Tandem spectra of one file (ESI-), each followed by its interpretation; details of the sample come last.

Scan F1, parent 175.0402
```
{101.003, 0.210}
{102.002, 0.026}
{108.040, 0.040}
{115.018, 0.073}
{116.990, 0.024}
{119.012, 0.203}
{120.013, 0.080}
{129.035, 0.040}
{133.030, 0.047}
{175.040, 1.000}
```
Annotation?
Probably not a sample metabolite as such: calcium adduct ion, CaC4H11N2O3-. A better scan would help confirm this. It comes off at 1138 s. CE 12.

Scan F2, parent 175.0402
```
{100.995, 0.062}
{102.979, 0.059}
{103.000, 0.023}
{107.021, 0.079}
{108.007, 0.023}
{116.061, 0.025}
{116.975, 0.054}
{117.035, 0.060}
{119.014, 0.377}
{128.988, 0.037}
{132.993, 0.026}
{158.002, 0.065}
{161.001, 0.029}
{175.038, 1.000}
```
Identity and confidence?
Probably not a sample metabolite as such: calcium adduct ion, CaC4H11N2O3-. A better scan would help confirm this. It comes off at 1149 s. CE 12.

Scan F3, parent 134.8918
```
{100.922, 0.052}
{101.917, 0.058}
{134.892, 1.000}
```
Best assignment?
Likely inorganic or metal-containing ion. A better scan would help confirm this. It comes off at 1163 s. CE 8.

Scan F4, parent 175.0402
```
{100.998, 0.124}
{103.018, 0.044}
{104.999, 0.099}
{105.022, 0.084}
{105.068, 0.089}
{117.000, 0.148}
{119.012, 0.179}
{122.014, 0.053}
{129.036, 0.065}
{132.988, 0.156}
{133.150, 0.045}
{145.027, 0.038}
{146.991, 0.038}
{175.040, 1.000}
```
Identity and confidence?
Probably not a sample metabolite as such: calcium adduct ion, CaC4H11N2O3-. A better scan would help confirm this. It comes off at 1169 s. CE 12.

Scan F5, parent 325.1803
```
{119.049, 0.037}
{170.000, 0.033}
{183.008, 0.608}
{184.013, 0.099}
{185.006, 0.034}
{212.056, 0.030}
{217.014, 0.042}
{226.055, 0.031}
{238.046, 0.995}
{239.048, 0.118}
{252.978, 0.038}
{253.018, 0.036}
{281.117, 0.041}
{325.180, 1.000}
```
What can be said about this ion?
Best ion formula, uncertain: C18H29O3S-. This spectrum alone may not be enough to confirm it. Much of the strong signal is not assigned to this ion. It comes off at 1174 s. CE 24.

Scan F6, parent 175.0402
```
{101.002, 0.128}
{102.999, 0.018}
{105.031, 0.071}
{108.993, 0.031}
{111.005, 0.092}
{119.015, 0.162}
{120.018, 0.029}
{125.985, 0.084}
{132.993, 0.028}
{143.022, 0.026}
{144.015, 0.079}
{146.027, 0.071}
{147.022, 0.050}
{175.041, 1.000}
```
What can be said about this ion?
Probably not a sample metabolite as such: calcium adduct ion, CaC4H11N2O3-. A better scan would help confirm this. It comes off at 1179 s. CE 12.

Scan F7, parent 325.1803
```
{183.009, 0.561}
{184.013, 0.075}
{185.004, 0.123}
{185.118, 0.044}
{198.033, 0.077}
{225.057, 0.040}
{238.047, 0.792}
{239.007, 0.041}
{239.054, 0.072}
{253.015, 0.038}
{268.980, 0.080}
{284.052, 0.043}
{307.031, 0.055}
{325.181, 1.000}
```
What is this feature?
Best ion formula, uncertain: C18H29O3S-. This spectrum alone may not be enough to confirm it. Much of the strong signal is not assigned to this ion. It comes off at 1183 s. CE 24.

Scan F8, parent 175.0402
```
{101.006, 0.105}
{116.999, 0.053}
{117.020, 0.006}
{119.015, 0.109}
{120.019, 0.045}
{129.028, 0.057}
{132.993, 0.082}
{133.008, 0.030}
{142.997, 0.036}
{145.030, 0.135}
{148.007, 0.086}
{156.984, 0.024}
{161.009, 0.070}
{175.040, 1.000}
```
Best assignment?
Probably not a sample metabolite as such: calcium adduct ion, CaC4H11N2O3-. A better scan would help confirm this. It comes off at 1189 s. CE 12.

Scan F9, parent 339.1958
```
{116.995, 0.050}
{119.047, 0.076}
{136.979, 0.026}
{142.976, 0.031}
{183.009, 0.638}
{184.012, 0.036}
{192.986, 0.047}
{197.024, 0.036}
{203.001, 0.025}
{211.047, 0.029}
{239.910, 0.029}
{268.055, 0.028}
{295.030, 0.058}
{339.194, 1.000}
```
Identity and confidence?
Best ion formula, uncertain: C22H27O3-. A better scan would help confirm this. It comes off at 1192 s. CE 25.

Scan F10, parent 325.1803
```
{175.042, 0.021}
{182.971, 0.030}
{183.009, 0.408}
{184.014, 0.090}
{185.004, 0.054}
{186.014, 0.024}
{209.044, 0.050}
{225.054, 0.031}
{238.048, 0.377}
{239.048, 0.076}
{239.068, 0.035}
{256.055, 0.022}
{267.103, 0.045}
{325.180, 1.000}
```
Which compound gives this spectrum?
Best ion formula, uncertain: C18H29O3S-. This spectrum alone may not be enough to confirm it. It comes off at 1193 s. CE 24.

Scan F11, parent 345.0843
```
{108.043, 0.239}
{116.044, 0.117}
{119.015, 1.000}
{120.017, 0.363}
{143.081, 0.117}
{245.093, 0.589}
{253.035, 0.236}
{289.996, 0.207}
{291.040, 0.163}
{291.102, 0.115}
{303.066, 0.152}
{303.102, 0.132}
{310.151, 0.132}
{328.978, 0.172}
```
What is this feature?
Low-mass fragments fit 143.081 C6H11N2O2-. No confident formula. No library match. It comes off at 1195 s. CE 25.

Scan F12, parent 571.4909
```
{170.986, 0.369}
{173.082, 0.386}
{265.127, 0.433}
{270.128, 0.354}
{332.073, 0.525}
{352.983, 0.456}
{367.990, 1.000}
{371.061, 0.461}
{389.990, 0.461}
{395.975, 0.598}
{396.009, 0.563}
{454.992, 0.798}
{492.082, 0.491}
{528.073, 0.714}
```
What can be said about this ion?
Best ion formula, uncertain: C34H67O6-. Much of the strong signal is not assigned to this ion. It comes off at 1196 s. CE 43.

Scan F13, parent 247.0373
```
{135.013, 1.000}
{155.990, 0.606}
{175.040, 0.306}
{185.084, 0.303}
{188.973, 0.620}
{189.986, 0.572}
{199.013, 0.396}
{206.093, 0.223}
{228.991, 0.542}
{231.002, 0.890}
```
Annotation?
Best ion formula, uncertain: C8H11N2O5S-. A better scan would help confirm this. It comes off at 1202 s. CE 17.3.

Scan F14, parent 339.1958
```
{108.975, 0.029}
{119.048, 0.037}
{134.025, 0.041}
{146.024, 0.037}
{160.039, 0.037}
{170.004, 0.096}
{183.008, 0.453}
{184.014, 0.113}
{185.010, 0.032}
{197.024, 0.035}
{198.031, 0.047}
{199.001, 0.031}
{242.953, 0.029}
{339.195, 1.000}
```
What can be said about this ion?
Best ion formula, uncertain: C22H27O3-. A better scan would help confirm this. It comes off at 1203 s. CE 25.

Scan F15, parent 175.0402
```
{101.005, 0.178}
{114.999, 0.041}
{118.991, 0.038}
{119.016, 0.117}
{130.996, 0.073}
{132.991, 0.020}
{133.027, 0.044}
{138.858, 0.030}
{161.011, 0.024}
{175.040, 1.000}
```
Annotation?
Probably not a sample metabolite as such: calcium adduct ion, CaC4H11N2O3-. A better scan would help confirm this. It comes off at 1210 s. CE 12.

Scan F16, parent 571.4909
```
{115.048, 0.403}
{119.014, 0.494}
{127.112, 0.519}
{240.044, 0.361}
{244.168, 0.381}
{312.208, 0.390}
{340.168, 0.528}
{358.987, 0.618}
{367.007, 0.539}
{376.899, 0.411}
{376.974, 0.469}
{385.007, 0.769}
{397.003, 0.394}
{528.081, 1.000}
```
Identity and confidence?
Best ion formula, uncertain: C34H67O6-. Much of the strong signal is not assigned to this ion. It comes off at 1211 s. CE 43.

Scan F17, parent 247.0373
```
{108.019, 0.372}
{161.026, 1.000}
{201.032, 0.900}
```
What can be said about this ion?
Best ion formula, uncertain: C8H11N2O5S-. It comes off at 1212 s. CE 17.3.
Fragment ions: 161.026 C6H9O3S- loss of C2H2N2O2; 201.032 C7H9N2O3S- loss of CH2O2

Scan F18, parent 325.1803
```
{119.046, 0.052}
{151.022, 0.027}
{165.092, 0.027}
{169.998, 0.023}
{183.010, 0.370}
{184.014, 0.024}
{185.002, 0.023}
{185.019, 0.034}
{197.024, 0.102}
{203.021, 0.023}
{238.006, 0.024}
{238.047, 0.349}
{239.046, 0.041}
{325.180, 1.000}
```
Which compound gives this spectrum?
Best ion formula, uncertain: C18H29O3S-. This spectrum alone may not be enough to confirm it. It comes off at 1213 s. CE 24.

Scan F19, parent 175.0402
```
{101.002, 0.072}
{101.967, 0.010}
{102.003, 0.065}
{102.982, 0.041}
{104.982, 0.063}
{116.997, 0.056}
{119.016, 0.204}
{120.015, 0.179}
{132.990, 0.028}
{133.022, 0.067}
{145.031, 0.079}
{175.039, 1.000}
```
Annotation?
Probably not a sample metabolite as such: calcium adduct ion, CaC5H10N3Na-. It comes off at 1219 s. CE 12.

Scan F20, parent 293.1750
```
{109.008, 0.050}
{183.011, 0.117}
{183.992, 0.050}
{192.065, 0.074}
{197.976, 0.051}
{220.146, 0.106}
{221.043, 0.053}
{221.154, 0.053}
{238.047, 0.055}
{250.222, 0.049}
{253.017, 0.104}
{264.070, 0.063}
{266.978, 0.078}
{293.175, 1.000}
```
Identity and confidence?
Best ion formula, uncertain: C17H25O4-. A better scan would help confirm this. It comes off at 1220 s. CE 21.

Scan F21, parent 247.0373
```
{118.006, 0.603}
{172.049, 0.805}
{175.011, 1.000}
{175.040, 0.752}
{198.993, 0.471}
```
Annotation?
Best ion formula, uncertain: C8H11N2O5S-. A better scan would help confirm this. It comes off at 1222 s. CE 17.3.

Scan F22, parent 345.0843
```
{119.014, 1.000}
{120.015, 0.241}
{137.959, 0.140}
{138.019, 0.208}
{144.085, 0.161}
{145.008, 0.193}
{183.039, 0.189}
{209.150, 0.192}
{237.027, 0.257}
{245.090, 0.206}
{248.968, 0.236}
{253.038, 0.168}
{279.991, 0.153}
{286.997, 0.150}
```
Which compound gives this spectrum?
Ranked ion formulas (unconfirmed): C13H18N2O7P-, score 0.15. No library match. It comes off at 1238 s. CE 25.

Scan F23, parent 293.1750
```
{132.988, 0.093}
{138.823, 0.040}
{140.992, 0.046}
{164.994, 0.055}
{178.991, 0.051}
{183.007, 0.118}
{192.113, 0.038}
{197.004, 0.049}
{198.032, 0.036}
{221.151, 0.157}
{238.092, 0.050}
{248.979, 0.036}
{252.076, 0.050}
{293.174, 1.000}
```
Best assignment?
Best ion formula, uncertain: C17H25O4-. A better scan would help confirm this. It comes off at 1242 s. CE 21.

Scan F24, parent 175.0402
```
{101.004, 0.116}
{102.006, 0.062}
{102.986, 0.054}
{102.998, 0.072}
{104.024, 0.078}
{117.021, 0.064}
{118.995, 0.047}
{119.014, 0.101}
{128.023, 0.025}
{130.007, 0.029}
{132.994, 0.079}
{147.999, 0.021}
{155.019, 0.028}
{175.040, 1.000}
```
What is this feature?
Probably not a sample metabolite as such: calcium adduct ion, CaC4H11N2O3-. A better scan would help confirm this. It comes off at 1243 s. CE 12.

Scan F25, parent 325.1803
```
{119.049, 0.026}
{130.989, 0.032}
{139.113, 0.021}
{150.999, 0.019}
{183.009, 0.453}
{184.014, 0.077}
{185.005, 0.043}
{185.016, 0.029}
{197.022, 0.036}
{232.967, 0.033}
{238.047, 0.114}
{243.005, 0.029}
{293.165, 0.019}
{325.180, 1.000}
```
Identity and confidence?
The ion is C18H29O3S-. A better scan would help confirm this. It comes off at 1245 s. CE 24.

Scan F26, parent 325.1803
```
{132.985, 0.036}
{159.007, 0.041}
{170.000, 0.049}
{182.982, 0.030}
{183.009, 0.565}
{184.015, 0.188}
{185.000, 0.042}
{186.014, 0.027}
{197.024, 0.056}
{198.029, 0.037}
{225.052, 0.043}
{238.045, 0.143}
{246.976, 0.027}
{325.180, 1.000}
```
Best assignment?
Probably not a sample metabolite as such: iron adduct ion, FeC12H33N2O4-. It comes off at 1254 s. CE 24.

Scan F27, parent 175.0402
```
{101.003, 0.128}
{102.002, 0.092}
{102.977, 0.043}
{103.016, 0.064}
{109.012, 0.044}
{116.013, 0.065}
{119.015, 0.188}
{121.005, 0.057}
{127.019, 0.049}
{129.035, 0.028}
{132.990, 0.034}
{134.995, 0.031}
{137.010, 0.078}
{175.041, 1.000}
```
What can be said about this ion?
Probably not a sample metabolite as such: calcium adduct ion, CaC4H11N2O3-. A better scan would help confirm this. It comes off at 1263 s. CE 12.

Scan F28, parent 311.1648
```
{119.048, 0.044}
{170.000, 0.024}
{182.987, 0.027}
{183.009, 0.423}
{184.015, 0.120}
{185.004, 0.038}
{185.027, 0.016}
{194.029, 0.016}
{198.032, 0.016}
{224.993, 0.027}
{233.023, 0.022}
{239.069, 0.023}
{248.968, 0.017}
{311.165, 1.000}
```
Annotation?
The ion is C17H27O3S-. A better scan would help confirm this. It comes off at 1272 s. CE 22.

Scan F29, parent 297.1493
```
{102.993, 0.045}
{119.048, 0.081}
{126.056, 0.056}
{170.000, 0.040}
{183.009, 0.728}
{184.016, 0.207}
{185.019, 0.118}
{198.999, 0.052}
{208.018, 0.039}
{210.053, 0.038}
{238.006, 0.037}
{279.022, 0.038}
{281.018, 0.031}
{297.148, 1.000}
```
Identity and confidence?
Best ion formula, uncertain: C19H21O3-. A better scan would help confirm this. It comes off at 1273 s. CE 21.

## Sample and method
Organism: Homo sapiens
Acquired on: Agilent 6550 QTOF
Study design: Case-control metabolomics of follicular fluid from women undergoing IVF, comparing women with unexplained infertility to controls whose male partners had abnormal semen parameters. Samples were analysed by HILIC and reversed-phase LC-MS/MS in positive and negative modes.
Method: HILIC negative mode
Material: follicular fluid
Clinical group: unexplained infertility
This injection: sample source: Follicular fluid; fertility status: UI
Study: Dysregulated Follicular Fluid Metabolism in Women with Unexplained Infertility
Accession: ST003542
